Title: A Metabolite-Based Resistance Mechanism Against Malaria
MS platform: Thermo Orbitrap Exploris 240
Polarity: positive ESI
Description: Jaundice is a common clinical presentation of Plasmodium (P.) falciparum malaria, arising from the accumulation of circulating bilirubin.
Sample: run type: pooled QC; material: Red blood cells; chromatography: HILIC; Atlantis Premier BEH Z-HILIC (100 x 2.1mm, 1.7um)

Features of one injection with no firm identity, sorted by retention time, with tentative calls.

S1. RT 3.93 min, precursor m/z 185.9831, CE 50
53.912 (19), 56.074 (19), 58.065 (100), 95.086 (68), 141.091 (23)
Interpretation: Likely inorganic or metal-containing ion. This scan alone may not settle the call. Estimated probability 0.78. The spectrum may be mixed.

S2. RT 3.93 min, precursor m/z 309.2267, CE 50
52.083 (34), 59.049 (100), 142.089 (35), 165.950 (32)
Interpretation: Ion formula probably C15H33O6+. Some main peaks are unassigned, so the spectrum may be mixed.

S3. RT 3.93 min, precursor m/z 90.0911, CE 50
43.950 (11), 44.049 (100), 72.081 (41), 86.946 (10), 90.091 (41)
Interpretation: Likely Dimethylethanolamine, CN(C)CCO (C4H11NO, [M+H]+). Class: Organonitrogen compounds. Estimated probability 0.73. The spectrum may be mixed.
Candidates for C4H11NO [M+H]+, with the chance of each: Dimethylethanolamine, CN(C)CCO (73%) | 2-(ethylamino)ethanol, CCNCCO (4%) | none of these (23%)
Fragment ions: 44.049 C2H6N+ loss of C2H6O | 72.081 C4H10N+ loss of H2O | 90.091 precursor

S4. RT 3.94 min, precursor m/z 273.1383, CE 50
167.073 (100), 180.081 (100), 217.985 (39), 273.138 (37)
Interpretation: Ion formula probably C19H17N2+. Estimated probability 0.89.
Candidates for C19H16N2 [M+H]+, with the chance of each: N,N'-diphenylbenzenecarboximidamide, c1ccc(N=C(Nc2ccccc2)c2ccccc2)cc1 (28%) | N-(benzhydrylideneamino)aniline, c1ccc(NN=C(c2ccccc2)c2ccccc2)cc1 (3%) | none of these (69%)
Fragment ions: 167.073 C12H9N+• | 180.081 C13H10N+ loss of C6H7N | 273.138 precursor

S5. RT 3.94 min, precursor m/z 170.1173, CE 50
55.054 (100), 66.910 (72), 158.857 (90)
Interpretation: The ion is C9H16NO2+.

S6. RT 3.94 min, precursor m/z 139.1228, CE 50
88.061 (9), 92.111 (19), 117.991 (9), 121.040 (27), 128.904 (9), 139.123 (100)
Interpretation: Ion formula probably C8H15N2+. The spectrum may be mixed.

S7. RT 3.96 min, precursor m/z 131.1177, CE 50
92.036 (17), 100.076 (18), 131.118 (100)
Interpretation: C6H15N2O+; most likely C6H14N2O as [M+H]+. No structure assigned. This scan alone may not settle the call. Estimated probability 0.77.
Candidates for C6H14N2O [M+H]+, with the chance of each: N-ethyl-N-(methylaminomethyl)acetamide, CCN(CNC)C(C)=O (9%) | N-methyl-N-(methylaminomethyl)propanamide, CCC(=O)N(C)CNC (3%) | none of these (88%)
Fragment ions: 100.076 C5H10NO+ loss of CH5N | 131.118 precursor

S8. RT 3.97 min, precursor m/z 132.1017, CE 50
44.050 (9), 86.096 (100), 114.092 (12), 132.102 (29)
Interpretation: C6H14NO2+; most likely C6H13NO2 as [M+H]+. No structure assigned. Estimated probability 0.84.
Candidates for C6H13NO2 [M+H]+, with the chance of each: Leucine, CC(C)CC(N)C(=O)O (14%) | none of these (86%)
Fragment ions: 44.050 C2H6N+ loss of C4H8O2 | 86.096 C5H12N+ loss of CH2O2 | 132.102 precursor

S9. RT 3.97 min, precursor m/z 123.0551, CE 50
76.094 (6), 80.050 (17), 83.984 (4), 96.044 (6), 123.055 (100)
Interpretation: [M+H]+ of C6H6N2O; a weak lead is Isonicotinamide, NC(=O)c1ccncc1 or something close to it. Estimated probability 0.53.
Candidates for C6H6N2O [M+H]+, with the chance of each: Nicotinamide, NC(=O)c1cccnc1 (30%) | Isonicotinamide, NC(=O)c1ccncc1 (30%) | none of these (40%)
Fragment ions: 80.050 C5H6N+ loss of HNCO | 96.044 C5H6NO+ loss of HCN | 123.055 precursor

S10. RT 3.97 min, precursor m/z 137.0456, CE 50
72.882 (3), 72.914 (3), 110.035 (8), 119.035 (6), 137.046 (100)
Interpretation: [M+H]+ of C5H4N4O; a weak lead is Allopurinol, Oc1ncnc2n[nH]cc12 or something close to it. Class: Pyrazolopyrimidines. Estimated probability 0.53.
Candidates for C5H4N4O [M+H]+, with the chance of each: Allopurinol, Oc1ncnc2n[nH]cc12 (48%) | Hypoxanthine, Oc1ncnc2nc[nH]c12 (16%) | none of these (36%)
Fragment ions: 110.035 C4H4N3O+ loss of HCN | 119.035 C5H3N4+ loss of H2O | 137.046 precursor

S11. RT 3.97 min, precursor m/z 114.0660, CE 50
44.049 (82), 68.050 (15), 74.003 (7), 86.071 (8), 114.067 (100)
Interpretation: Likely Creatinine, CN1CC(=O)NC1=N (C4H7N3O, [M+H]+). Estimated probability 0.85.
Candidates for C4H7N3O [M+H]+, with the chance of each: Creatinine, CN1CC(=O)NC1=N (85%) | none of these (15%)
Fragment ions: 44.049 C2H6N+ loss of C2H2N2O | 86.071 C3H8N3+ loss of CO | 114.067 precursor

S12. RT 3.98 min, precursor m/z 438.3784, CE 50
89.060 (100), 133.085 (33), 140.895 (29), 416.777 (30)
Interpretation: Ion formula probably C23H52NO6+. Estimated probability 0.56.

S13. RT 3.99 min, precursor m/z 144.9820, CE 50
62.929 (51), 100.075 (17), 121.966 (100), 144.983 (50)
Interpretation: Likely inorganic or metal-containing ion. This scan alone may not settle the call. Estimated probability 0.78.

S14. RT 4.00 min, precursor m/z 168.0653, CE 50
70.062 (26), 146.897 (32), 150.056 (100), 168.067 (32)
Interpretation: C8H10NO3+; most likely C8H9NO3 as [M+H]+. No structure assigned. Estimated probability 0.78.
Candidates for C8H9NO3 [M+H]+, with the chance of each: 4,5,6,7-tetrahydrofuro[3,2-b]pyridine-3-carboxylic acid, O=C(O)c1coc2c1NCCC2 (15%) | 1-cyclopropyl-2-oxo-3H-pyrrole-4-carboxylic acid, O=C(O)C1=CN(C2CC2)C(=O)C1 (6%) | Pyridoxal, Cc1ncc(CO)c(C=O)c1O (5%) | none of these (74%)
Fragment ions: 150.056 C8H8NO2+ loss of H2O | 168.067 precursor

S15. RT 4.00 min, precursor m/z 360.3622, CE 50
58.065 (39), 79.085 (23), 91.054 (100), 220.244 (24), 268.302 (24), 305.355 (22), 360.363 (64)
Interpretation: The ion is C25H46N+. Class: Benzene and substituted derivatives. This scan alone may not settle the call. Estimated probability 0.97.
Fragment ions: 58.065 C3H8N+ | 91.054 C7H7+ | 360.363 precursor
